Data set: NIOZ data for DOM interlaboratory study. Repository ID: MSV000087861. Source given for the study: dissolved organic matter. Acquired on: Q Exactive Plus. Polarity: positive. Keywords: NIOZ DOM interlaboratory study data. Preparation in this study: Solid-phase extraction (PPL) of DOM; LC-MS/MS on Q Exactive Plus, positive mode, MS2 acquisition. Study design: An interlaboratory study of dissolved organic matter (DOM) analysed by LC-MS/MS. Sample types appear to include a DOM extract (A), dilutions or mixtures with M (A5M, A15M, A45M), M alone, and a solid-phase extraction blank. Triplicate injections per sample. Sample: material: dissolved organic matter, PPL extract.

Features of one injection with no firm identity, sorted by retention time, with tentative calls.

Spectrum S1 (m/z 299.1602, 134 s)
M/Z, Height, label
299.1603, 100, precursor
255.0975, 17, C11H15N2O5+ loss of C3H8
178.1228, 17, C11H16NO+
284.1371, 8, C13H20N2O5+•
281.1125, 7, 
253.1182, 6, C12H17N2O4+ loss of C2H6O
185.0923, 5, C8H13N2O3+
281.1500, 5, C14H21N2O4+ loss of H2O
136.1121, 5, C9H14N+
282.0970, 3, 
-> Likely formula C14H22N2O5 ([M+H]+, ion C14H23N2O5+).

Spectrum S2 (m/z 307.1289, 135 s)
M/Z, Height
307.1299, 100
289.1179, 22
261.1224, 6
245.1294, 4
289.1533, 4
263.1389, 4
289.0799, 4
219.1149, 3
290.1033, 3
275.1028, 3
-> Composition C15H19N2O5+; not identified further.

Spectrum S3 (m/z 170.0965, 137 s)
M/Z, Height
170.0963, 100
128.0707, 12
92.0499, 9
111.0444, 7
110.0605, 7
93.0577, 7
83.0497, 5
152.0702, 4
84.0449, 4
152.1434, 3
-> Tentative composition C12H12N+.

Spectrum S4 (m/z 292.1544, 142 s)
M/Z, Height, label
292.1551, 100, precursor
274.1441, 10, C16H20NO3+ loss of H2O
274.1086, 4, 
162.0916, 3, C10H12NO+
96.0812, 3, C6H10N+
246.1134, 3, C14H16NO3+ loss of C2H6O
214.0869, 2, C13H12NO2+ loss of C3H10O2
84.0813, 2, C5H10N+
275.1059, 2, 
140.0706, 2, C7H10NO2+
-> Likely formula C16H21NO4 ([M+H]+, ion C16H22NO4+).

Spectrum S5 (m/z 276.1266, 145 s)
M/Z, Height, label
85.0289, 100, C4H5O2+
276.1265, 62, precursor
115.0215, 21, C5H7OS+
217.0530, 13, C9H13O4S+ loss of C3H9N
60.0816, 6, C3H10N+
144.1020, 4, 
87.0267, 2, 
-> Tentative composition C12H22NO4S+.

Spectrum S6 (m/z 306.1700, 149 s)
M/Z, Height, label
306.1702, 100, precursor
96.0812, 8, C6H10N+
274.1441, 7, C16H20NO3+ loss of CH4O
288.1226, 3, 
84.0448, 2, C4H6NO+
289.1182, 2, 
288.0855, 2, 
260.0888, 2, 
228.1383, 2, C15H18NO+ loss of C2H6O3
256.1352, 1, 
-> Composition C17H24NO4+; not identified further. This scan alone may not settle the call.

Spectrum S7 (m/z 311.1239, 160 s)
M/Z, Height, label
311.1237, 100, precursor
293.1129, 50, 
131.0857, 29, C10H11+
293.1502, 25, 
124.0758, 21, C7H10NO+
126.0551, 20, C6H8NO2+
265.1184, 17, C13H17N2O4+ loss of CH2O2
294.0976, 17, C14H16NO6+ loss of NH3
232.0969, 15, C13H14NO3+ loss of CH5NO3
267.1335, 15, 
-> Likely formula C14H18N2O6 ([M+H]+, ion C14H19N2O6+).

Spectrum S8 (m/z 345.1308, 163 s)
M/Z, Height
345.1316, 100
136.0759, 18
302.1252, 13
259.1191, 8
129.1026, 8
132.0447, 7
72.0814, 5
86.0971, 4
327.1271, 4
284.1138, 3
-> Neutral losses: HNCO to 302.1252. Small ions: 136.0759 C8H10NO+, 129.1026 C6H13N2O+, 86.0971 C5H12N+, 72.0814 C4H10N+. Possible markers: 136.0759 (tyrosine immonium), 86.0971 (leucine or isoleucine immonium). Tentative formulas, best first: C15H17N6O4+, score 0.22; C15H25N2O3S2+, score 0.09.

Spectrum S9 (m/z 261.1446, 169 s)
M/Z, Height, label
72.0814, 100, C4H10N+
132.1020, 97, C6H14NO2+
243.1125, 56, 
84.0449, 33, C4H6NO+
86.0969, 28, C5H12N+
243.0760, 22, 
244.1176, 19, 
130.0502, 12, C5H8NO3+
173.0955, 9, 
198.1124, 9, C10H16NO3+ loss of CH5NO2
-> [M+H]+ of C11H20N2O5; a weak lead is gamma-Glutamylleucine, CC(C)CC(NC(=O)CCC(N)C(=O)O)C(=O)O or something close to it. Likely class: Carboxylic acids and derivatives.

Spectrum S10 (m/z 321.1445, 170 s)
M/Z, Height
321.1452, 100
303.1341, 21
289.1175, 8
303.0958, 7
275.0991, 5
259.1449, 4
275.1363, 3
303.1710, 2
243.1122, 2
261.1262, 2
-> Composition C16H21N2O5+; not identified further. This scan alone may not settle the call.

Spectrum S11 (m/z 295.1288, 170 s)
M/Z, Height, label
295.1295, 100, precursor
277.1185, 29, C14H17N2O4+ loss of H2O
249.1249, 16, C13H17N2O3+ loss of CH2O2
263.1022, 11, 
124.0759, 9, C7H10NO+
277.1567, 9, 
235.1073, 8, 
250.1065, 7, 
278.1024, 7, C14H16NO5+ loss of NH3
86.0969, 7, C5H12N+
-> Likely formula C14H18N2O5 ([M+H]+, ion C14H19N2O5+).
Ranked candidates for C14H18N2O5 [M+H]+: NC(=O)CCC(NC(Cc1ccccc1)C(=O)O)C(=O)O, p=0.27; Aspartame, COC(=O)C(Cc1ccccc1)NC(=O)C(N)CC(=O)O, p=0.25; Glutamylphenylalanine, NC(CCC(=O)NC(Cc1ccccc1)C(=O)O)C(=O)O, p=0.05; other, p=0.43

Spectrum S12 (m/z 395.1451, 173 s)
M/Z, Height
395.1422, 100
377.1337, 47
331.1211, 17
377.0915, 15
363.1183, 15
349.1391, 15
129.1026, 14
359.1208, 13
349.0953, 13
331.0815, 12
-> Small ions: 129.1026 C6H13N2O+.

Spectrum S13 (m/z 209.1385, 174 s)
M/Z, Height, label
59.0499, 100, C3H7O+
103.0757, 84, C5H11O2+ (*CCOCCOC)
89.0602, 61, C4H9O2+
133.0860, 15, C6H13O3+ loss of C3H8O2
149.0962, 13, 
163.0752, 8, 
86.0969, 8, 
149.0601, 8, 
191.0840, 8, 
121.0651, 7, C8H9O+ loss of CH12O4
-> Likely COCCOCCOCCOCCO (C9H20O5, [M+H]+). Likely class: Organooxygen compounds.
Ranked candidates for C9H20O5 [M+H]+: COCCOCCOCCOCCO, p=0.80; other, p=0.20

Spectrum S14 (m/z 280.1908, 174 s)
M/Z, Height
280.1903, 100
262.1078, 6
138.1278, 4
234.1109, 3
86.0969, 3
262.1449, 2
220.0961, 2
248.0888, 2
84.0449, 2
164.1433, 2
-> Tentative composition C16H26NO3+.

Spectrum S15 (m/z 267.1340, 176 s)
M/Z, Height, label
267.1340, 100, precursor
249.1239, 30, C13H17N2O3+ loss of H2O
196.0970, 18, C10H14NO3+ loss of C3H5NO
136.0758, 14, C8H10NO+
179.0701, 13, C10H11O3+ loss of C3H8N2O
250.1072, 9, C13H16NO4+ loss of NH3
231.1141, 9, C13H15N2O2+ loss of 2 H2O
221.1308, 7, 
205.0616, 6, C10H9N2O3+ loss of C3H10O
235.1092, 6, C12H15N2O3+ loss of CH4O
-> Likely formula C13H18N2O4 ([M+H]+, ion C13H19N2O4+).
Ranked candidates for C13H18N2O4 [M+H]+: jenamidine B, CC(=CC(C)O)C1=CC(=O)N2CCCC(=O)C2(O)N1, p=0.08; 2-(4-aminobutanoylamino)-3-(4-hydroxyphenyl)propanoic acid, NCCCC(=O)NC(Cc1ccc(O)cc1)C(=O)O, p=0.06; other, p=0.86

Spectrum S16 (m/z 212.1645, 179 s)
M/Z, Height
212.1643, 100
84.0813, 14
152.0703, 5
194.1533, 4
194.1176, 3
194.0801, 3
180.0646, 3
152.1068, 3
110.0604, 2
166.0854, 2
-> Composition C12H22NO2+; not identified further.

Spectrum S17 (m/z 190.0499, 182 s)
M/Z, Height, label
162.0550, 100, C9H8NO2+ loss of CO
190.0498, 92, precursor
162.0901, 3, 
-> [M+H]+ of C10H7NO3; best candidate, uncertain: Kynurenic acid, O=C(O)c1cc(=O)c2ccccc2[nH]1.
Ranked candidates for C10H7NO3 [M+H]+: Kynurenic acid, O=C(O)c1cc(=O)c2ccccc2[nH]1, p=0.61; 8-hydroxy-2-quinolinecarboxylic acid, O=C(O)c1ccc2cccc(O)c2n1, p=0.05; other, p=0.34

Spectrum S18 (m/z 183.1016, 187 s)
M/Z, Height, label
99.0444, 100, C5H7O2+ loss of C5H8O
131.9743, 87, 
123.0806, 62, C8H11O+ loss of C2H4O2
113.9639, 49, 
183.1015, 49, precursor
125.0598, 45, C7H9O2+ loss of C3H6O
165.0909, 44, C10H13O2+ loss of H2O
137.0961, 40, C9H13O+ loss of CH2O2
159.9691, 31, 
95.0859, 31, C7H11+ loss of C3H4O3
-> Likely formula C10H14O3 ([M+H]+, ion C10H15O3+).

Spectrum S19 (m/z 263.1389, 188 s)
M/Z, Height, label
263.1390, 100, precursor
245.0566, 18, 
245.1282, 17, C14H17N2O2+ loss of H2O
231.1135, 6, C13H15N2O2+ loss of CH4O
203.0848, 4, 
189.0897, 3, 
245.0889, 2, 
217.0864, 2, C13H13O3+ loss of CH6N2
213.1024, 2, C13H13N2O+ loss of CH6O2
145.1013, 2, C11H13+
-> Likely formula C14H18N2O3 ([M+H]+, ion C14H19N2O3+). This scan alone may not settle the call.

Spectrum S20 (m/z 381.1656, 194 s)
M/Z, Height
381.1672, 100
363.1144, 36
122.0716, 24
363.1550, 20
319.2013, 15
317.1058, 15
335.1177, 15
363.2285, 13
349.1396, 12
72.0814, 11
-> Tentative composition C18H25N2O7+. This scan alone may not settle the call.

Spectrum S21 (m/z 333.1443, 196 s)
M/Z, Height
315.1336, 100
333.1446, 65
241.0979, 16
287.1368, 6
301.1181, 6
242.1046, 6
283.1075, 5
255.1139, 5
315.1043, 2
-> Likely formula C17H20N2O5 ([M+H]+, ion C17H21N2O5+).

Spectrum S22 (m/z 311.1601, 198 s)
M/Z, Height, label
311.1607, 100, precursor
293.1503, 9, C15H21N2O4+ loss of H2O
293.1127, 8, 
112.0873, 6, 
84.0449, 5, C4H6NO+
275.1382, 4, 
124.0758, 4, C7H10NO+
265.1170, 4, 
237.1250, 4, C12H17N2O3+ loss of C3H6O2
279.0971, 3, 
-> Tentative composition C15H23N2O5+. This scan alone may not settle the call.

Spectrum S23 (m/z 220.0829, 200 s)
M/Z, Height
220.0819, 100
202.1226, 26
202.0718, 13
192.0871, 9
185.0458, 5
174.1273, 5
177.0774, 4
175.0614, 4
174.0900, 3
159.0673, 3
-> Neutral losses: H2O to 202.0718, H2O + NH3 to 185.0458, HNCO to 177.0774, CH3NO to 175.0614. Small ions: 159.0673 C8H7N4+.

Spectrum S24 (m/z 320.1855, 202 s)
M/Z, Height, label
320.1855, 100, precursor
176.1432, 5, C12H18N+
70.0658, 3, C4H8N+
302.1435, 3, 
302.1050, 3, 
274.1107, 2, 
116.0708, 2, C5H10NO2+
148.1121, 2, C10H14N+
86.0970, 2, C5H12N+
303.1332, 2, 
-> Likely formula C18H25NO4 ([M+H]+, ion C18H26NO4+).

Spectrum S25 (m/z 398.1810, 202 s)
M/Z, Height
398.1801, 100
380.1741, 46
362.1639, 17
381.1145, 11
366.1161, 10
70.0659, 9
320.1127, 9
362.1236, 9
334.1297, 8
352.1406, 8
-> Neutral losses: C2H6O to 352.1406.

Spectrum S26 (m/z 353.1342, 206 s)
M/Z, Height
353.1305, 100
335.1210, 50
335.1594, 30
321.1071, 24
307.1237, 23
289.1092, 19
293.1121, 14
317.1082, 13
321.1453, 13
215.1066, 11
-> No annotation.

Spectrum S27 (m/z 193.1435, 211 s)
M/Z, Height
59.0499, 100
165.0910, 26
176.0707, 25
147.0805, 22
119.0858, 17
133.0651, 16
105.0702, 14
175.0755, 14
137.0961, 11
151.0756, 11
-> Likely formula C9H20O4 ([M+H]+, ion C9H21O4+).

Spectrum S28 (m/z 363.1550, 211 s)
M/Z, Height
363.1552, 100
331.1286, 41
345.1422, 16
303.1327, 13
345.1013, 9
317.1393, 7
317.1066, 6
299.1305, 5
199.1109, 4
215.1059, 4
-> Tentative composition C18H23N2O6+.

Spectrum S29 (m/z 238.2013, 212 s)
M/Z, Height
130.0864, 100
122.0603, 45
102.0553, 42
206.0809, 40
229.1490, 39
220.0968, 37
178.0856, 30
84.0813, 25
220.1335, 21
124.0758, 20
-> Unknown.

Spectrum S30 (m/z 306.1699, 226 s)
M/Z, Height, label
306.1699, 100, precursor
274.1436, 22, C16H20NO3+ loss of CH4O
288.1593, 18, 
96.0811, 14, C6H10N+
256.1330, 12, C16H18NO2+ loss of CH6O2
228.1380, 8, C15H18NO+ loss of C2H6O3
260.1644, 5, C16H22NO2+ loss of CH2O2
205.0860, 4, C12H13O3+
214.0861, 2, 
173.0598, 2, C11H9O2+
-> Likely formula C17H23NO4 ([M+H]+, ion C17H24NO4+).

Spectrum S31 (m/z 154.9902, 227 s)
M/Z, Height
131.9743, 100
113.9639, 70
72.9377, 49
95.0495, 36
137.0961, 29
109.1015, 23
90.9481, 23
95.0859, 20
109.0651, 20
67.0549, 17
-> Probably not a sample metabolite as such: iron adduct ion, FeC4H7N2O+.

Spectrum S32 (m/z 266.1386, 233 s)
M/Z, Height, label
248.1280, 100, C14H18NO3+ loss of H2O
266.1392, 86, precursor
86.0970, 30, C5H12N+
234.1118, 25, 
129.1024, 18, 
248.0911, 18, 
234.0763, 16, 
84.0814, 15, C5H10N+
206.0806, 14, 
220.0966, 12, C12H14NO3+ loss of C2H6O
-> Composition C14H20NO4+; not identified further. This scan alone may not settle the call.

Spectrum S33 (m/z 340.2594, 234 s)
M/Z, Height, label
322.2488, 100, 
340.2589, 93, precursor
209.1649, 59, C12H21N2O+
114.0916, 29, C6H12NO+
227.1753, 28, C12H23N2O2+
96.0812, 24, C6H10N+
113.1077, 11, C6H13N2+
226.1907, 7, 
69.0705, 4, 
228.1589, 3, 
-> Composition C18H34N3O3+; not identified further. Likely class: Lactams.

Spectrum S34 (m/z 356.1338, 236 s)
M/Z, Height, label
338.1235, 100, C16H20NO7+ loss of H2O
356.1332, 85, precursor
278.1023, 50, C14H16NO5+ loss of C2H6O3
324.1090, 45, C15H18NO7+ loss of CH4O
296.1135, 43, C14H18NO6+ loss of C2H4O2
320.1139, 37, C16H18NO6+ loss of 2 H2O
339.1407, 37, 
292.1193, 34, C15H18NO5+ loss of CH2O2 + H2O
339.1065, 34, 
306.0975, 33, C15H16NO6+ loss of CH6O2
-> Likely formula C16H21NO8 ([M+H]+, ion C16H22NO8+).
